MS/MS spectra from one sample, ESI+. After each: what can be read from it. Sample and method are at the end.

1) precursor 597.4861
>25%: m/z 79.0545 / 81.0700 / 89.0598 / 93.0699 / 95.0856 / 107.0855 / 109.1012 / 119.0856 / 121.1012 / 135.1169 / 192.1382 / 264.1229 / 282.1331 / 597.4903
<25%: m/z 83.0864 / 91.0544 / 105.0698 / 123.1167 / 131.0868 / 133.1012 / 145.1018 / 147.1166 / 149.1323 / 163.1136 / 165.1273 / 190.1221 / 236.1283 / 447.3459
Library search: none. Formula: undetermined. Low-mass fragments fit 149.1323 C11H17+, 147.1166 C11H15+, 145.1018 C11H13+, 135.1169 C10H15+, 133.1012 C10H13+, 131.0868 C10H11+, 123.1167 C9H15+, 121.1012 C9H13+, 119.0856 C9H11+, 109.1012 C8H13+, 107.0855 C8H11+, 105.0698 C8H9+, 95.0856 C7H11+, 93.0699 C7H9+, 91.0544 C7H7+, 89.0598 C4H9O2+, 83.0864 C6H11+, 81.0700 C6H9+, 79.0545 C6H7+. RT 6.2 min.

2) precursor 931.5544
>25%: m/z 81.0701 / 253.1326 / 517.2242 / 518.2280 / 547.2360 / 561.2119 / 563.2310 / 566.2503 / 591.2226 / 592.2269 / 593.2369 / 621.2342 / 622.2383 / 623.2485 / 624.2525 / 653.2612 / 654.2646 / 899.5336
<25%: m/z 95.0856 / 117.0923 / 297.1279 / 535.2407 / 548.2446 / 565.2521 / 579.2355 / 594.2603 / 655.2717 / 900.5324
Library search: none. Formula: undetermined. Low-mass fragments fit 117.0923 C6H13O2+, 95.0856 C7H11+, 81.0701 C6H9+. RT 6.2 min.

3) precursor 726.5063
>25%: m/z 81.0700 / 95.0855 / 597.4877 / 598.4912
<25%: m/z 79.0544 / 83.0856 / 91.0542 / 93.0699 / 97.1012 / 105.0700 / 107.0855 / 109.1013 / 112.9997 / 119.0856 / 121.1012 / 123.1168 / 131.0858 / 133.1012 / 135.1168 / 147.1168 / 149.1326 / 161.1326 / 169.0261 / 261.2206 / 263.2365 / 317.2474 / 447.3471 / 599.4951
Tentatively CCC=CCC=CCC=CCCCCCCCC(=O)OC(COC(=O)CCCCCCCC=CCC=CCCCCC)COP(=O)(O)OC or a related isomer (C40H69O8P, [M+NH4]+). Likely class: Glycerophospholipids. RT 6.3 min.
Structure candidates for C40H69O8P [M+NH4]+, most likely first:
- 65% CCC=CCC=CCC=CCCCCCCCC(=O)OC(COC(=O)CCCCCCCC=CCC=CCCCCC)COP(=O)(O)OC
- 4% CCC=CCC=CCC=CCCCCCCCCCC(=O)OC(COC(=O)CCCCCCCC=CCC=CCCC)COP(=O)(O)OC
- 31% something else
Annotated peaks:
- m/z 169.0261 C4H10O5P+
- m/z 161.1326 C12H17+
- m/z 149.1326 C11H17+
- m/z 147.1168 C11H15+
- m/z 135.1168 C10H15+
- m/z 133.1012 C10H13+
- m/z 123.1168 C9H15+
- m/z 121.1012 C9H13+
- m/z 119.0856 C9H11+
- m/z 109.1013 C8H13+
- m/z 107.0855 C8H11+
- m/z 105.0700 C8H9+
- m/z 95.0855 C7H11+
- m/z 93.0699 C7H9+
- m/z 91.0542 C7H7+
- m/z 83.0856 C6H11+
- m/z 81.0700 C6H9+
- m/z 79.0544 C6H7+

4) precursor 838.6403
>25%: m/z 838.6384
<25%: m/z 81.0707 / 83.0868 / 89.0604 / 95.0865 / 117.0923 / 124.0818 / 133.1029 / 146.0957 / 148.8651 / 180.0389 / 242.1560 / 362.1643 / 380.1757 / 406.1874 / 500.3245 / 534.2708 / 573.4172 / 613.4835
Likely the lipid HexCer 40:1;O4 (C46H89NO10, [M+Na]+). This ion alone may not settle the call. RT 6.3 min.
Annotated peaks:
- m/z 838.6384 C46H89NNaO10+ (precursor)
- m/z 500.3245 C26H46NO8+
- m/z 146.0957 C10H12N+
- m/z 117.0923 C6H13O2+
- m/z 95.0865 C7H11+
- m/z 83.0868 C6H11+
- m/z 81.0707 C6H9+

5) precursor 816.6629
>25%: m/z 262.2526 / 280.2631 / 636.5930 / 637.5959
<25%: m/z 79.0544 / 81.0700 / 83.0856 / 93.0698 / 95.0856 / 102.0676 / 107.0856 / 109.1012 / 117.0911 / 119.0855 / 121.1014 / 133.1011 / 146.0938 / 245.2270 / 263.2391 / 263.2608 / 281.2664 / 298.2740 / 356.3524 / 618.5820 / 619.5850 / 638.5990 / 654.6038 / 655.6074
Ion C46H90NO10+, likely [M+H]+ of C46H89NO10; structure open. RT 6.3 min.
Annotated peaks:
- m/z 655.6074 C44H79O3+
- m/z 654.6038 C40H80NO5+
- m/z 637.5959 C44H77O2+
- m/z 636.5930 C40H78NO4+
- m/z 619.5850 C44H75O+
- m/z 618.5820 C40H76NO3+
- m/z 356.3524 C22H46NO2+
- m/z 298.2740 C18H36NO2+
- m/z 280.2631 C18H34NO+
- m/z 263.2391 C18H31O+
- m/z 262.2526 C18H32N+
- m/z 245.2270 C18H29+
- m/z 133.1011 C10H13+
- m/z 121.1014 C9H13+
- m/z 119.0855 C9H11+
- m/z 117.0911 C6H13O2+
- m/z 109.1012 C8H13+
- m/z 107.0856 C8H11+
- m/z 95.0856 C7H11+
- m/z 93.0698 C7H9+
- m/z 83.0856 C6H11+
- m/z 81.0700 C6H9+
- m/z 79.0544 C6H7+

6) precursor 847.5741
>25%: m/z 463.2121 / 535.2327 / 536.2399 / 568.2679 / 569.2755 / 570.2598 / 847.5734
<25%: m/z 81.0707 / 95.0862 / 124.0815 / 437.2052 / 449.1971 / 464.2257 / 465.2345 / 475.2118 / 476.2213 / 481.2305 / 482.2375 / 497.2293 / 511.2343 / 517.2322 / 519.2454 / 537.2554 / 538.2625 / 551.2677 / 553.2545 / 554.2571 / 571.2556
Ion formula probably C53H75N4O5+. RT 6.3 min.
Annotated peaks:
- m/z 847.5734 C53H75N4O5+ (precursor)
- m/z 569.2755 C33H37N4O5+
- m/z 568.2679 C33H36N4O5+•
- m/z 551.2677 C33H35N4O4+
- m/z 537.2554 C34H35NO5+•
- m/z 536.2399 C34H34NO5+
- m/z 535.2327 C32H31N4O4+
- m/z 511.2343 C30H31N4O4+
- m/z 497.2293 C32H33O5+
- m/z 475.2118 C30H27N4O2+
- m/z 465.2345 C34H29N2+
- m/z 463.2121 C29H27N4O2+
- m/z 449.1971 C28H25N4O2+
- m/z 437.2052 C25H29N2O5+

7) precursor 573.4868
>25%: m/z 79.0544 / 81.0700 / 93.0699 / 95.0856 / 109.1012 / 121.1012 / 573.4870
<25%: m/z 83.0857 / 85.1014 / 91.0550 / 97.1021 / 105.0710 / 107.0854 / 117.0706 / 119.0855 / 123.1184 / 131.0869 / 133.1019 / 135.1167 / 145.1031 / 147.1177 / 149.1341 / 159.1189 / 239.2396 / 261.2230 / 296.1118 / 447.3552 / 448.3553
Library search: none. Tentative formulas, best first: C37H65O4+ 0.63; C32H65N2O6+ 0.13. Assuming C37H65O4+: assigned ions: 261.2230 C18H29O+, 147.1177 C11H15+, 135.1167 C10H15+, 133.1019 C10H13+, 121.1012 C9H13+, 119.0855 C9H11+, 117.0706 C9H9+, 109.1012 C8H13+, 107.0854 C8H11+, 105.0710 C8H9+, 97.1021 C7H13+, 95.0856 C7H11+, 93.0699 C7H9+, 91.0550 C7H7+, 85.1014 C6H13+, 83.0857 C6H11+, 81.0700 C6H9+, 79.0544 C6H7+. RT 6.3 min.

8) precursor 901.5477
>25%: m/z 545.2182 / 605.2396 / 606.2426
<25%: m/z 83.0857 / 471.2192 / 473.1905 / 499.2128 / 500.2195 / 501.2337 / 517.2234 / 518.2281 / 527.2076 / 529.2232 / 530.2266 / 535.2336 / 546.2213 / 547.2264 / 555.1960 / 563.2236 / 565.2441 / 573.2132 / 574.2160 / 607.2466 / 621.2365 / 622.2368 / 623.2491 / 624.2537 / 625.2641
Ion C55H73N4O7+, likely [M+H]+ of C55H72N4O7; structure open. Likely class: Tetrapyrroles and derivatives. RT 6.3 min.
Structure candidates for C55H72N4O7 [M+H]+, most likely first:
- 30% C=Cc1c(C)c2cc3nc(c4c5[nH]c(cc6nc(cc1[nH]2)C(C=O)=C6CC)c(C)c5C(=O)C4(O)C(=O)OC)C(CCC(=O)OCC=C(C)CCCC(C)CCCC(C)CCCC(C)C)C3C
- 70% something else
Annotated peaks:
- m/z 625.2641 C35H37N4O7+
- m/z 623.2491 C35H35N4O7+
- m/z 605.2396 C35H33N4O6+
- m/z 573.2132 C34H29N4O5+
- m/z 565.2441 C33H33N4O5+
- m/z 545.2182 C33H29N4O4+

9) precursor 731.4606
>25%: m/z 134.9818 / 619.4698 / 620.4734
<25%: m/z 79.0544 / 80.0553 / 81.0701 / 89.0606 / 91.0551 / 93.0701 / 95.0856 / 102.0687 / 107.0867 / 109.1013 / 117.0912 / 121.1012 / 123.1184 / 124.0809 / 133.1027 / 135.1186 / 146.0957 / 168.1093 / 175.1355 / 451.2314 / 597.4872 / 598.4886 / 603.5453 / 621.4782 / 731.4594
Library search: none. Formula: undetermined. Low-mass fragments fit 121.1012 C9H13+, 109.1013 C8H13+, 107.0867 C8H11+, 95.0856 C7H11+, 93.0701 C7H9+, 81.0701 C6H9+, 79.0544 C6H7+. RT 6.3 min.

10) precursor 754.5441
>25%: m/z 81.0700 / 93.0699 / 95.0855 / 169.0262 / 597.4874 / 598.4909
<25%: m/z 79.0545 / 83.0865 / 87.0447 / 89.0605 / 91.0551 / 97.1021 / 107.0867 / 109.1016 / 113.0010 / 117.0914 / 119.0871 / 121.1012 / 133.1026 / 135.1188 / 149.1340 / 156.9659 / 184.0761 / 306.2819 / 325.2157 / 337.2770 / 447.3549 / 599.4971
Ion formula probably C42H77NO8P+. A better scan would help confirm this. RT 6.3 min.
Structure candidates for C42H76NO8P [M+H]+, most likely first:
- 10% CCCCCC=CCC=CCCCCCCCC(=O)OCC(COP(=O)(O)OCCNC)OC(=O)CCCCCCCC=CCC=CCCCCC
- 90% something else
Annotated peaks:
- m/z 184.0761 C12H10NO+
- m/z 169.0262 C4H10O5P+
- m/z 121.1012 C9H13+
- m/z 117.0914 C6H13O2+
- m/z 113.0010 CH6O4P+
- m/z 109.1016 C8H13+
- m/z 107.0867 C8H11+
- m/z 97.1021 C7H13+
- m/z 95.0855 C7H11+
- m/z 93.0699 C7H9+
- m/z 91.0551 C7H7+
- m/z 87.0447 C4H7O2+
- m/z 83.0865 C6H11+
- m/z 81.0700 C6H9+
- m/z 79.0545 C6H7+

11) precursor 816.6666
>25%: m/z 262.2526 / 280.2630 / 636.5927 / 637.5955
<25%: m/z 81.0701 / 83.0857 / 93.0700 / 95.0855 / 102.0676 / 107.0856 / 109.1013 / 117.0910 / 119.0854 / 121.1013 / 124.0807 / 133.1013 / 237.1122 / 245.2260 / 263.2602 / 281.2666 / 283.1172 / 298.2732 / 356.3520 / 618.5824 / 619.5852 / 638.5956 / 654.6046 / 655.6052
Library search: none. Formula: undetermined. Low-mass fragments fit 133.1013 C10H13+, 121.1013 C9H13+, 119.0854 C9H11+, 109.1013 C8H13+, 107.0856 C8H11+, 95.0855 C7H11+, 93.0700 C7H9+, 83.0857 C6H11+, 81.0701 C6H9+. RT 6.4 min.

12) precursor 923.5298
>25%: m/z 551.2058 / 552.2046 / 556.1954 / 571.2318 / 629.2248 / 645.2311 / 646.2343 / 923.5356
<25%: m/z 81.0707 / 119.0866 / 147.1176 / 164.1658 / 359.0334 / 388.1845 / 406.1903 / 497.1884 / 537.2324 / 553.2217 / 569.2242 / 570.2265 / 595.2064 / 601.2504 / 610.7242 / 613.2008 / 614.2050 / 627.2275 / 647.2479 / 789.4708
Ion C55H72N4NaO7+, likely [M+Na]+ of C55H72N4O7; structure open. Likely class: Tetrapyrroles and derivatives. This ion alone may not settle the call. RT 6.4 min.
Annotated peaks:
- m/z 923.5356 C55H72N4NaO7+ (precursor)
- m/z 595.2064 C37H32NaO6+
- m/z 552.2046 C33H30NO7+
- m/z 147.1176 C11H15+
- m/z 119.0866 C9H11+
- m/z 81.0707 C6H9+

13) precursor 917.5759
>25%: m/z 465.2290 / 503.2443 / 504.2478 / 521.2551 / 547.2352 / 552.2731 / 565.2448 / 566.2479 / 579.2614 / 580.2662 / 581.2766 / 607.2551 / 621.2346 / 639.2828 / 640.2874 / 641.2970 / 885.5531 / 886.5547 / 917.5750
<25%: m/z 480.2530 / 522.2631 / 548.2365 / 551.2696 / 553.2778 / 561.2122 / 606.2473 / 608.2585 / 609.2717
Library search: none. Formula: undetermined. Losses from the precursor: CH4O to 885.5531. RT 6.4 min.

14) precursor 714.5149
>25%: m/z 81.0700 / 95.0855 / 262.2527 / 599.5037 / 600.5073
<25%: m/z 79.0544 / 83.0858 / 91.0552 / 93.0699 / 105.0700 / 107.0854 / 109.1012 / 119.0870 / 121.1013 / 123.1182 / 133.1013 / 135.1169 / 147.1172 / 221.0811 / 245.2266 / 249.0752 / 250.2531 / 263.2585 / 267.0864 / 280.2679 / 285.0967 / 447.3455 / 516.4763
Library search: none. Formula: undetermined. Low-mass fragments fit 147.1172 C11H15+, 135.1169 C10H15+, 133.1013 C10H13+, 121.1013 C9H13+, 109.1012 C8H13+, 107.0854 C8H11+, 105.0700 C8H9+, 95.0855 C7H11+, 93.0699 C7H9+, 91.0552 C7H7+, 83.0858 C6H11+, 81.0700 C6H9+, 79.0544 C6H7+. RT 6.4 min.

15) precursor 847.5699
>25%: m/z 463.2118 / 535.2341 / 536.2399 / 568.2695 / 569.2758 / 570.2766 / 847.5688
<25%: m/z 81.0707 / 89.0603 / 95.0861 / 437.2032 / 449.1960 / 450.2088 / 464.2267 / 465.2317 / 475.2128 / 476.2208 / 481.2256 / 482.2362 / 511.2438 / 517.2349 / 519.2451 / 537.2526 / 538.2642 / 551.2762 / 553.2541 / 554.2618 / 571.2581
Ion formula probably C53H75N4O5+. RT 6.4 min.
Annotated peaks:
- m/z 847.5688 C53H75N4O5+ (precursor)
- m/z 569.2758 C33H37N4O5+
- m/z 568.2695 C33H36N4O5+•
- m/z 554.2618 C33H36N3O5+
- m/z 551.2762 C36H39O5+
- m/z 537.2526 C32H33N4O4+
- m/z 536.2399 C34H34NO5+
- m/z 535.2341 C32H31N4O4+
- m/z 517.2349 C35H33O4+
- m/z 511.2438 C31H33N3O4+•
- m/z 475.2128 C30H27N4O2+
- m/z 464.2267 C34H28N2+•
- m/z 463.2118 C29H27N4O2+
- m/z 449.1960 C28H25N4O2+
- m/z 437.2032 C32H25N2+

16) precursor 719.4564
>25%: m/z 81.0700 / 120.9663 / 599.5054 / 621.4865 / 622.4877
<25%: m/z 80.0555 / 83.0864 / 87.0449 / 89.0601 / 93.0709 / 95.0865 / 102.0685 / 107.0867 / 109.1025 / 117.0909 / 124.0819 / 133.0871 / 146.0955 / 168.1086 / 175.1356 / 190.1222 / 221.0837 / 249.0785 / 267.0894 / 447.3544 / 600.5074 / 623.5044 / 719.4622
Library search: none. Formula: undetermined. Low-mass fragments fit 109.1025 C8H13+, 107.0867 C8H11+, 95.0865 C7H11+, 93.0709 C7H9+, 89.0601 C4H9O2+, 87.0449 C4H7O2+, 83.0864 C6H11+, 81.0700 C6H9+. RT 6.4 min.

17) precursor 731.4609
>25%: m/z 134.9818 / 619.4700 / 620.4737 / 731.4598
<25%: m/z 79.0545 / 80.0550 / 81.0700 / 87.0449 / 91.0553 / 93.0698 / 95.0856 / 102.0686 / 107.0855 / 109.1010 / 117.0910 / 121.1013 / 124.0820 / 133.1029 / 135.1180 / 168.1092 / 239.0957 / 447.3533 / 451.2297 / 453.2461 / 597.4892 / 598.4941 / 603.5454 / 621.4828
Ion C40H69NaO8P+, likely [M+Na]+ of C40H69O8P; structure open. Likely class: Glycerophospholipids. A better scan would help confirm this. RT 6.4 min.
Structure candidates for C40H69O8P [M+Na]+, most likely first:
- 30% CCC=CCC=CCC=CCCCCCCCC(=O)OC(COC(=O)CCCCCCCC=CCC=CCCCCC)COP(=O)(O)OC
- 9% CCC=CCC=CCC=CCCCCCCCCCC(=O)OC(COC(=O)CCCCCCCC=CCC=CCCC)COP(=O)(O)OC
- 4% CCC=CCC=CCC=CCC=CCCCCCCCCC(=O)OC(COC(=O)CCCCCCCC=CCCCC)COP(=O)(O)OC
- 4% CCC=CCC=CCC=CCCCCCC(=O)OC(COC(=O)CCCCCCCCCC=CCC=CCCCCC)COP(=O)(O)OC
- 53% something else
Annotated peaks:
- m/z 731.4598 C40H69NaO8P+ (precursor)
- m/z 621.4828 C39H66NaO4+
- m/z 134.9818 CH5NaO4P+
- m/z 121.1013 C9H13+
- m/z 117.0910 C6H13O2+
- m/z 109.1010 C8H13+
- m/z 107.0855 C8H11+
- m/z 95.0856 C7H11+
- m/z 93.0698 C7H9+
- m/z 91.0553 C7H7+
- m/z 81.0700 C6H9+
- m/z 79.0545 C6H7+

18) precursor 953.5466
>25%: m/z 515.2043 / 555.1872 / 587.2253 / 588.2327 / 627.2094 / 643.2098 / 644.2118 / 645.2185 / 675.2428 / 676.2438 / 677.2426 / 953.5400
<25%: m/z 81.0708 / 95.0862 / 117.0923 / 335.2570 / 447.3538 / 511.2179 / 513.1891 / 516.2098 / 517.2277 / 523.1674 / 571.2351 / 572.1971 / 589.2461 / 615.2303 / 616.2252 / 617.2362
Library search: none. Formula: undetermined. Low-mass fragments fit 95.0862 C7H11+, 81.0708 C6H9+. RT 6.4 min.

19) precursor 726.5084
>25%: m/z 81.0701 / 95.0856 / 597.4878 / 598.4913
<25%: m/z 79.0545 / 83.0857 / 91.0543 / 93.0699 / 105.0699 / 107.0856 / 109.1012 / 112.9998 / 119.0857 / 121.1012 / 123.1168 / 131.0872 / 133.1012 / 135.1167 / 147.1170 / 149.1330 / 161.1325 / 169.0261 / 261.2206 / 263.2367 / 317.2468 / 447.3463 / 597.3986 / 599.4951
Tentatively CCC=CCC=CCC=CCCCCCCCC(=O)OC(COC(=O)CCCCCCCC=CCC=CCCCCC)COP(=O)(O)OC or a related isomer (C40H69O8P, [M+NH4]+). Likely class: Glycerophospholipids. RT 6.4 min.
Structure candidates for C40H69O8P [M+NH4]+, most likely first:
- 65% CCC=CCC=CCC=CCCCCCCCC(=O)OC(COC(=O)CCCCCCCC=CCC=CCCCCC)COP(=O)(O)OC
- 4% CCC=CCC=CCC=CCCCCCCCCCC(=O)OC(COC(=O)CCCCCCCC=CCC=CCCC)COP(=O)(O)OC
- 31% something else
Annotated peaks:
- m/z 447.3463 C28H47O4+
- m/z 263.2367 C18H31O+
- m/z 261.2206 C18H29O+
- m/z 169.0261 C4H10O5P+
- m/z 161.1325 C12H17+
- m/z 147.1170 C11H15+
- m/z 135.1167 C10H15+
- m/z 133.1012 C10H13+
- m/z 123.1168 C9H15+
- m/z 121.1012 C9H13+
- m/z 119.0857 C9H11+
- m/z 109.1012 C8H13+
- m/z 107.0856 C8H11+
- m/z 105.0699 C8H9+
- m/z 95.0856 C7H11+
- m/z 93.0699 C7H9+
- m/z 91.0543 C7H7+
- m/z 83.0857 C6H11+
- m/z 81.0701 C6H9+
- m/z 79.0545 C6H7+

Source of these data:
Source: Zea mays
Acquired on: Q-Exactive
Preparation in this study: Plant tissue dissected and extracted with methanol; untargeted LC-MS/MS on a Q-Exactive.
Material: corn plant tissue
Treatment: untreated control
Extract: methanol
Study: Corn-Bacillus Interaction V
Tags: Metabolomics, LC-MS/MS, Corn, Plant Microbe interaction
